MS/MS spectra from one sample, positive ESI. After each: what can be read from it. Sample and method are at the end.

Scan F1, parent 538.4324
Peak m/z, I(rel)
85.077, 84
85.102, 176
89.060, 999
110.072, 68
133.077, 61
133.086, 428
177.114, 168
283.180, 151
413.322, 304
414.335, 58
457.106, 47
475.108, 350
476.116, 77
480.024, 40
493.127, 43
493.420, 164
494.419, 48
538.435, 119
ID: Ion formula probably C28H60NO8+. It comes off at 359 s.
Candidates, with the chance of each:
0.24 CCCCCCCCCCCCCCCC(=O)OCCOCCOCCOCCOCCOCCO as [M+NH4]+
0.05 CCCCCCCCCCCCOCCOCCOCCOCCOCCOCCOCCOCCN as [M+H]+
0.71 other

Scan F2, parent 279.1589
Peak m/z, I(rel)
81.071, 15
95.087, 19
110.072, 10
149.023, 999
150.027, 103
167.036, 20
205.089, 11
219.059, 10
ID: Tentatively Dibutyl phthalate, CCCCOC(=O)c1ccccc1C(=O)OCCCC or a related isomer (C16H22O4, [M+H]+). Class: Benzene and substituted derivatives. It comes off at 359 s.
Candidates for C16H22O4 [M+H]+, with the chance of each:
0.66 Dibutyl phthalate, CCCCOC(=O)c1ccccc1C(=O)OCCCC
0.08 Diisobutyl phthalate, CC(C)COC(=O)c1ccccc1C(=O)OCC(C)C
0.26 other

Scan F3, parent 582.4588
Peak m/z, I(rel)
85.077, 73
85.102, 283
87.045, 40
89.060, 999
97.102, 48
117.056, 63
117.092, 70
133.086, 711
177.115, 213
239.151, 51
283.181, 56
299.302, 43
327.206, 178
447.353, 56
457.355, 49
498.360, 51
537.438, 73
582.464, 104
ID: Ion formula C30H64NO9+; adduct and structure open. Class: Fatty Acyls. A better scan would help confirm this. It comes off at 358 s.

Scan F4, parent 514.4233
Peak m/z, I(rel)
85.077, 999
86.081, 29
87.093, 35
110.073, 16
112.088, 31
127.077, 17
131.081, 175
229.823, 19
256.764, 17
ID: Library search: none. No formula scored well. Fragments with one fitting formula: 131.081 C5H11N2O2+, 85.077 C4H9N2+. It comes off at 353 s.

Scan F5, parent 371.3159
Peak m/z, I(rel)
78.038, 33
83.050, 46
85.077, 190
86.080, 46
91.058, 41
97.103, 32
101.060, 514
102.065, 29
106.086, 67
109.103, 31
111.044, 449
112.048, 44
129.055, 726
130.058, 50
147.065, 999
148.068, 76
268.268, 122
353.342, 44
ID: Fragment formulas: 147.065 C6H11O4+, 129.055 C6H9O3+, 101.060 C5H9O2+. [M+H]+ of C22H42O4; best candidate, uncertain: Di(2-ethylhexyl) adipate, CCCCC(CC)COC(=O)CCCCC(=O)OCC(CC)CCCC. Class: Fatty Acyls. It comes off at 363 s.
Candidates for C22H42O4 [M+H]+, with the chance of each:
0.69 Di(2-ethylhexyl) adipate, CCCCC(CC)COC(=O)CCCCC(=O)OCC(CC)CCCC
0.05 bis(2,2,4-trimethylpentyl) hexanedioate, CC(C)CC(C)(C)COC(=O)CCCCC(=O)OCC(C)(C)CC(C)C
0.04 Dioctyl adipate, CCCCCCCCOC(=O)CCCCC(=O)OCCCCCCCC
0.22 other

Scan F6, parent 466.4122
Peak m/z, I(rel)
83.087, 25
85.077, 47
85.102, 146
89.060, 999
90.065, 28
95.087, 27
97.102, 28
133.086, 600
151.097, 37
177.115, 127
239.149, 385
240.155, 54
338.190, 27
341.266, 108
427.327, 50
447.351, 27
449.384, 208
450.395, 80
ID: Tentatively CCCCCCCCCCCCCCCOCCOCCOCCOCCOCCO or a related isomer (C25H52O6, [M+NH4]+). Class: Organooxygen compounds. It comes off at 353 s.
Candidates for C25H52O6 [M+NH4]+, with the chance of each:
0.53 CCCCCCCCCCCCCCCOCCOCCOCCOCCOCCO
0.47 other

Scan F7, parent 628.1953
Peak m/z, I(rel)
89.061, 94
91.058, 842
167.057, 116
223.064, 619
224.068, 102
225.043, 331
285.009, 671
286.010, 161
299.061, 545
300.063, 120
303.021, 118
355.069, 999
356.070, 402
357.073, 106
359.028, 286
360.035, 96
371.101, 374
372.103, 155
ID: Reads as siloxane background ion. It comes off at 356 s.

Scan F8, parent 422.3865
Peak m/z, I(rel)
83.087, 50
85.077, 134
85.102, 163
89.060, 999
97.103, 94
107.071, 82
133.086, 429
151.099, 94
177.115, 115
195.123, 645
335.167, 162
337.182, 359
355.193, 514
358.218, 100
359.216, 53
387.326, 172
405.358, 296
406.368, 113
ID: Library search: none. No formula scored well. Fragments with one fitting formula: 89.060 C4H9O2+, 85.102 C6H13+. Possible markers: 89.060 (polyethylene glycol unit). It comes off at 355 s.

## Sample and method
Source: Homo sapiens
Mass spectrometer: Q Exactive
Preparation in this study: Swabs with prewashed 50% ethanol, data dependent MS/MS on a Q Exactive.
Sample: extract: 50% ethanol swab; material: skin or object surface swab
Study: MS Group 4 Person 4.1 through 4.4
MassIVE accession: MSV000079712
